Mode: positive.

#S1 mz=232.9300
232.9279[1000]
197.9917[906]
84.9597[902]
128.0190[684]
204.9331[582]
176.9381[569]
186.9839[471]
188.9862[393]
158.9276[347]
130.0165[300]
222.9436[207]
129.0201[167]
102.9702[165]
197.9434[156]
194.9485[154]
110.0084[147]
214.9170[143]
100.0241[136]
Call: Reads as inorganic or metal-containing ion. Estimated probability 0.65. Elutes at 0.6 min.
